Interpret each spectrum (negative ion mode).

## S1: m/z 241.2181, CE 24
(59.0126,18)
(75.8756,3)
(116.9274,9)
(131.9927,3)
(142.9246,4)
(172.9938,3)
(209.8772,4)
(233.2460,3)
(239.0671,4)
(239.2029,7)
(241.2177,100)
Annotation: Best ion formula, uncertain: C15H29O2-. A better scan would help confirm this. Eluted at 223 s.

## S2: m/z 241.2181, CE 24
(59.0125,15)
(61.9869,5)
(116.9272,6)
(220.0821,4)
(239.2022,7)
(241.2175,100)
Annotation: Best ion formula, uncertain: C15H29O2-. Eluted at 213 s.

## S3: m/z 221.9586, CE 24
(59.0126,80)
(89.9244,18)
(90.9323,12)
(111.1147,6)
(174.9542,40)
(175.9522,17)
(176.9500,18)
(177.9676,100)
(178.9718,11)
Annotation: Likely inorganic or metal-containing ion. Confidence 0.80. Eluted at 214 s.

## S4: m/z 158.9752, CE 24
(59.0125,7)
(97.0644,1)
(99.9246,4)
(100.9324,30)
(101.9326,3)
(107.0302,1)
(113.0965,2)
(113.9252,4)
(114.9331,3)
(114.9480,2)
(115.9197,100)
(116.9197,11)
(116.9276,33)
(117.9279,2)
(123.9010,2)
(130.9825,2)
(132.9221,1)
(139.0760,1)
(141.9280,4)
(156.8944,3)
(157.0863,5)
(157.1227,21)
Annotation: Likely inorganic or metal-containing ion. Confidence 0.80. Eluted at 215 s.

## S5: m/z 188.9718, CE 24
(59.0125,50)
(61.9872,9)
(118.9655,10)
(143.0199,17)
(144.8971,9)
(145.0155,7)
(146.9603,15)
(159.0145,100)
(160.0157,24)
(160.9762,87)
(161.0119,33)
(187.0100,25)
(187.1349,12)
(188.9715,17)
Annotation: Neutral losses: CO to 160.9762, C2H2O to 146.9603. Eluted at 216 s.

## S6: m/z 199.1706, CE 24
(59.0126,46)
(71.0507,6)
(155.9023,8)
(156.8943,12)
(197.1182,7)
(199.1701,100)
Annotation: Best ion formula, uncertain: C12H23O2-. A better scan would help confirm this. Eluted at 224 s.

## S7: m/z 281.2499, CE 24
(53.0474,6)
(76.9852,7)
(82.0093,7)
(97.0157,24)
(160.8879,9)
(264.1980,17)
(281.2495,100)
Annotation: Best ion formula, uncertain: C18H33O2-. Eluted at 225 s.

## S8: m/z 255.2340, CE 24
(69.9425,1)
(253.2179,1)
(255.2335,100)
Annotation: Best ion formula, uncertain: C16H31O2-. A better scan would help confirm this. Eluted at 218 s.

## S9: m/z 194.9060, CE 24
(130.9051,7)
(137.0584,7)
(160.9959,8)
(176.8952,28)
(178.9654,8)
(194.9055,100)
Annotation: Likely inorganic or metal-containing ion. Confidence 0.65. Eluted at 215 s.

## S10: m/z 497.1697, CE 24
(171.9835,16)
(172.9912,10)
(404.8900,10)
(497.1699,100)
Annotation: Best ion formula, uncertain: C24H33O7S2-. Confidence 0.53. Eluted at 224 s.
Assigned peaks: 171.9835: C6H4O4S-•; 172.9912: C6H5O4S-; 497.1699: precursor
Structure candidates for C24H34O7S2 [M-H]-, most likely first: 2-dodecyl-4-(4-sulfophenoxy)benzenesulfonic acid, CCCCCCCCCCCCc1cc(Oc2ccc(S(=O)(=O)O)cc2)ccc1S(=O)(=O)O: 27%; 4-(4-dodecoxysulfonylphenoxy)benzenesulfonic acid, CCCCCCCCCCCCOS(=O)(=O)c1ccc(Oc2ccc(S(=O)(=O)O)cc2)cc1: 4%; CC(C)CC(C)CC(C)CC(C)c1ccc(Oc2ccccc2S(=O)(=O)O)cc1S(=O)(=O)O: 3%; not listed: 66%

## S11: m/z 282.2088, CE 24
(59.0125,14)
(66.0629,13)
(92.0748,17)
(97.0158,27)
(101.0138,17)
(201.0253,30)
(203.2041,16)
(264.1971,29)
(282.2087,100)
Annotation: Best ion formula, uncertain: C16H28NO3-. A better scan would help confirm this. Eluted at 212 s.

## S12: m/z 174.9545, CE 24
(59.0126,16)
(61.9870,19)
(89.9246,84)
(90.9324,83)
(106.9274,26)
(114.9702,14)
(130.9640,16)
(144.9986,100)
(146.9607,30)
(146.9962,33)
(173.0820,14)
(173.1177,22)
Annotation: Likely inorganic or metal-containing ion. Confidence 0.80. Eluted at 215 s.

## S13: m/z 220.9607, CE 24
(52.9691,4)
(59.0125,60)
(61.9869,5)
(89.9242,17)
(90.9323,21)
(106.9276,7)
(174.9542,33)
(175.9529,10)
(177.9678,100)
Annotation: Likely inorganic or metal-containing ion. Confidence 0.80. Eluted at 220 s.

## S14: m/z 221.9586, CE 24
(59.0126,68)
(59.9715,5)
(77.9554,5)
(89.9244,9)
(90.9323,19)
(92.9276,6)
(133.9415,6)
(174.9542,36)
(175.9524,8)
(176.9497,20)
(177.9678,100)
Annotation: Likely inorganic or metal-containing ion. Confidence 0.80. Eluted at 224 s.

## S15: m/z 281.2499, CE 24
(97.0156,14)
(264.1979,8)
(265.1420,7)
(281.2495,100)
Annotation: Best ion formula, uncertain: C18H33O2-. Eluted at 214 s.

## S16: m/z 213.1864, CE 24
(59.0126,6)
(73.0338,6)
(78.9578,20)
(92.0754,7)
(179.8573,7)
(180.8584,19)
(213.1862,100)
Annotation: Ion formula C13H25O2-; adduct and structure open. A better scan would help confirm this. Eluted at 214 s.

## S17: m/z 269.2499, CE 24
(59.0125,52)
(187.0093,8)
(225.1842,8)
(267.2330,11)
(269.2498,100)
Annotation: Ion C17H33O2-, likely [M-H]- of C17H34O2; structure open. The spectrum may be mixed. Eluted at 222 s.

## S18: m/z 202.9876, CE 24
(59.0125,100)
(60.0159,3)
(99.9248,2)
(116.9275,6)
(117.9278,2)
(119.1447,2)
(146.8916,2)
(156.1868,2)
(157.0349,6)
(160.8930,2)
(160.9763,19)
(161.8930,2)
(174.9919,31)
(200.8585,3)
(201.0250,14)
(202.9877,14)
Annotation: Neutral losses: CO to 174.9919, C2H2O to 160.9763. Eluted at 220 s.

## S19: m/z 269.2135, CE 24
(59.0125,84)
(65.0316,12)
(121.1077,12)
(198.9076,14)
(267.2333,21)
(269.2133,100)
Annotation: Best ion formula, uncertain: C16H29O3-. A better scan would help confirm this. The spectrum may be mixed. Eluted at 219 s.

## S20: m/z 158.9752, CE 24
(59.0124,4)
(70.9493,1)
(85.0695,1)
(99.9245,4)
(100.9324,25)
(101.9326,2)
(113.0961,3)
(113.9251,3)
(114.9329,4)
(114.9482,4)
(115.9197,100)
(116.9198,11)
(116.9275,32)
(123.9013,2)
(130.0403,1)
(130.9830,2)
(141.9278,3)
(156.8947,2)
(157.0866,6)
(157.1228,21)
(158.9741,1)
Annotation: Likely inorganic or metal-containing ion. Confidence 0.80. Eluted at 225 s.

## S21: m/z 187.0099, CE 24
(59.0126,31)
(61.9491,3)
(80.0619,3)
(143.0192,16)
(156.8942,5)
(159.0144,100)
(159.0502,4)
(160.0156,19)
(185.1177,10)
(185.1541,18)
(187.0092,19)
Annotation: Neutral losses: CO to 159.0144, CO2 to 143.0192. Eluted at 221 s.

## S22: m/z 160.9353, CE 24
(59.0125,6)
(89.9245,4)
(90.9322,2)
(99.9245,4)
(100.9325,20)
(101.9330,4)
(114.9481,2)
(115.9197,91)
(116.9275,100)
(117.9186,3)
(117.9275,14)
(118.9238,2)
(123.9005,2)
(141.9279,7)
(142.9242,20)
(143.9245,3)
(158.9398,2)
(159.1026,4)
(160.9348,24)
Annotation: Likely inorganic or metal-containing ion. Confidence 0.80. Eluted at 215 s.

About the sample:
Sample origin: Homo sapiens
Acquired on: Thermo Q Exactive Orbitrap
Genotype: IFITM3 overexpression
Material: cultured cells
Strain: THP1
Sample: group: THP1 Oe-IFITM3; chromatography: Reversed phase; ACQUITY UPLC HSS T3 (150 x 2.1mm,1.8um)
Title: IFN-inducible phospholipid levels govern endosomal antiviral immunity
